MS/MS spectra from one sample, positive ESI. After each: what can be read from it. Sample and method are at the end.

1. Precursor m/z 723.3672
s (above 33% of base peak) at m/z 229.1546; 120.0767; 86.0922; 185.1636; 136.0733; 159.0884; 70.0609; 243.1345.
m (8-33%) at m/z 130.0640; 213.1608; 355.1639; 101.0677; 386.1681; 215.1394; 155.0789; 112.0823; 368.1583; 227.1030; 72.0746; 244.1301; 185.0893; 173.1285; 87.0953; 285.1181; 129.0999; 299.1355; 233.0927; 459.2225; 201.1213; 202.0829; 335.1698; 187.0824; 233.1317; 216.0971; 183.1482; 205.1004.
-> Low-mass fragments fit 130.0640 C9H8N+. Retention 253 s.

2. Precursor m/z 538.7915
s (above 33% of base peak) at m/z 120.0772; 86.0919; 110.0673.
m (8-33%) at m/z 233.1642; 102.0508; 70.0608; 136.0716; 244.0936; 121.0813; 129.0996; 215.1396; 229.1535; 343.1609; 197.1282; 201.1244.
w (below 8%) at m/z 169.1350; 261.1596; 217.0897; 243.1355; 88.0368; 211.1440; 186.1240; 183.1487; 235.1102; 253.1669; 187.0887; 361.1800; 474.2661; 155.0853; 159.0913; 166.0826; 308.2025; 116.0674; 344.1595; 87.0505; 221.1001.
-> Low-mass fragments fit 159.0913 C10H11N2+, 155.0853 C12H11+. Retention 248 s.

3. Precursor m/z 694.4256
s (above 33% of base peak) at m/z 229.1183; 251.1507; 223.1559 [C13H21NO2+•]; 187.1077 [C8H15N2O3+]; 379.2090; 694.4252 [precursor]; 361.1989; 201.1228 [C9H17N2O3+]; 342.2055 [C21H28NO3+]; 86.0916; 110.0675.
m (8-33%) at m/z 136.0737; 120.0783; 492.3003; 362.1992 [C9H28N7O8+]; 563.3273 [C26H43N8O6+ (C6H13NO2 lost)]; 242.1503; 350.1718; 169.0967 [C8H13N2O2+]; 230.1187; 185.1296; 343.2077; 229.1579 [C16H21O+]; 426.2727; 70.0609; 159.0894; 224.1566; 564.3258; 215.1366; 188.1100; 230.0778 [C9H8N7O+]; 464.2954; 427.2659; 197.1263; 380.2169; 203.1347.
-> Likely formula C32H55N9O8 ([M+H]+, ion C32H56N9O8+). Retention 247 s.

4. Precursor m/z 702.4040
s (above 33% of base peak) at m/z 200.1390 [C9H18N3O2+]; 228.1335 [C10H18N3O3+].
m (8-33%) at m/z 341.2191; 86.0921; 215.1387 [C10H19N2O3+]; 136.0728; 231.0974; 387.1346 [C11H23N4O11+]; 203.1013 [C8H15N2O4+]; 243.1335; 159.0922; 442.2664; 229.1387; 120.0773; 197.1282 [C10H17N2O2+]; 130.0640 [C9H8N+]; 240.0960; 201.1257.
w (below 8%) at m/z 342.2180; 362.1911; 553.3014; 277.1204 [C19H17O2+]; 183.1108; 155.1152; 326.1736 [C20H24NO3+]; 261.1437; 344.1878 [C9H26N7O7+]; 141.1008; 70.0606; 424.2530; 244.1402 [C9H18N5O3+]; 129.1010; 301.1656 [C16H21N4O2+]; 249.1239; 457.2719; 460.2600 [C16H38N5O10+].
-> Likely formula C31H55N7O11 ([M+H]+, ion C31H56N7O11+). Likely class: Carboxylic acids and derivatives. Retention 257 s.

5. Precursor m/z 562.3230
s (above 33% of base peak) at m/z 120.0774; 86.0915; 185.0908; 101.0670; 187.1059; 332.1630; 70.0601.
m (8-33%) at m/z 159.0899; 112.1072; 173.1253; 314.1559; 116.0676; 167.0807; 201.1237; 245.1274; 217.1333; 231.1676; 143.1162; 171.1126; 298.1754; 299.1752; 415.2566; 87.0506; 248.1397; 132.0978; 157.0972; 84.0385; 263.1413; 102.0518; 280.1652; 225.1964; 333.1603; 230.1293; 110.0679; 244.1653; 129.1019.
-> No annotation. Retention 261 s.

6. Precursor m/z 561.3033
s (above 33% of base peak) at m/z 101.0670; 143.1156; 299.1726; 171.1115 [C8H15N2O2+]; 116.0676; 263.1405 [C17H17N3+•]; 120.0781.
m (8-33%) at m/z 86.0919; 231.1118 [C13H15N2O2+]; 248.1409 [C15H20O3+•]; 84.0410; 188.1407; 300.1757; 159.0896; 271.1784; 230.1279 [C13H16N3O+]; 276.1341 [C14H18N3O3+]; 129.0990; 136.0746; 110.0668; 446.2405; 70.0599; 201.1209.
w (below 8%) at m/z 242.1508; 84.0779; 217.1151; 258.1231 [C14H16N3O2+]; 249.1451; 264.1432; 373.1914 [C24H25N2O2+ (C3H16N4O5 lost)]; 401.2187; 172.1141; 229.1189 [C11H13N6+]; 212.1004; 102.0696; 102.0553 [C4H8NO2+].
-> Likely formula C27H40N6O7 ([M+H]+, ion C27H41N6O7+). A better scan would help confirm this. Retention 250 s.
Candidates for C27H40N6O7 [M+H]+, with the chance of each: CC(C)CC(NC(=O)CN)C(=O)NC(CCC(N)=O)C(=O)NC(Cc1ccccc1)C(=O)N1CCCC1C(=O)O (in silico) (0.13); CCC(C)C(NC(=O)CN)C(=O)NC(CCC(N)=O)C(=O)NC(Cc1ccccc1)C(=O)N1CCCC1C(=O)O (in silico) (0.05); not listed (0.82)

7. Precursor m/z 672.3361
s (above 33% of base peak) at m/z 183.1484 [C10H19N2O+]; 415.2360 [C27H31N2O2+]; 211.1444 [C11H19N2O2+]; 258.1097 [C11H12N7O+]; 120.0774; 318.1801 [C17H24N3O3+]; 86.0927.
m (8-33%) at m/z 205.0958 [C11H13N2O2+]; 129.0646 [C5H9N2O2+]; 416.2375; 136.0719; 159.0896; 240.1008 [C15H14NO2+]; 147.0733; 655.4141; 559.3528; 337.1505 [C15H21N4O5+]; 102.0513; 201.1219 [C9H17N2O3+]; 230.1125 [C9H16N3O4+]; 84.0396; 229.1588 [C16H21O+]; 70.0607; 184.1502; 215.1409 [C13H17N3+•]; 197.0993; 355.1599 [C15H23N4O6+]; 241.0836; 129.0999; 319.1892; 217.0857 [C13H13O3+]; 155.0798 [C5H9N5O+•]; 115.0828; 310.1941; 101.0676; 212.1015 [C9H14N3O3+].
-> Likely formula C32H45N7O9 ([M+H]+, ion C32H46N7O9+). Retention 249 s.

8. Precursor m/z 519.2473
s (above 33% of base peak) at m/z 120.0778; 173.1272 [C8H17N2O2+]; 86.0924.
m (8-33%) at m/z 129.0995; 201.1220 [C9H17N2O3+]; 201.0854 [C8H13N2O4+]; 102.0514; 84.0754; 242.1487 [C11H20N3O3+]; 84.0400; 228.1723; 155.0785; 197.1274 [C10H17N2O2+]; 121.0817; 165.1004.
w (below 8%) at m/z 136.0738; 499.3239; 277.1194; 177.1023 [C10H13N2O+]; 70.0596; 103.0527; 186.1296; 101.0680; 243.1342 [C11H19N2O4+]; 72.0762; 481.3166; 279.1747 [C20H23O+]; 517.3137; 229.1560; 228.1355; 205.0958 [C11H13N2O2+]; 249.1212 [C13H17N2O3+]; 141.0992; 110.0676; 143.1185; 167.0801 [C8H11N2O2+].
-> Best ion formula, uncertain: C25H35N4O8+. Retention 259 s.

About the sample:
Species: Homo sapiens
Mass spectrometer: maXis
Preparation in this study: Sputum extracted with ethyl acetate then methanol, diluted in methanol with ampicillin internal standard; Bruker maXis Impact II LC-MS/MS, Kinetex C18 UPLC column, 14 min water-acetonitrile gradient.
Material: sputum
Method: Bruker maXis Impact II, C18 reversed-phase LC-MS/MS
Clinical group: cystic fibrosis
Extract: ethyl acetate and methanol
Project: Longitudinal CF Sputum Samples
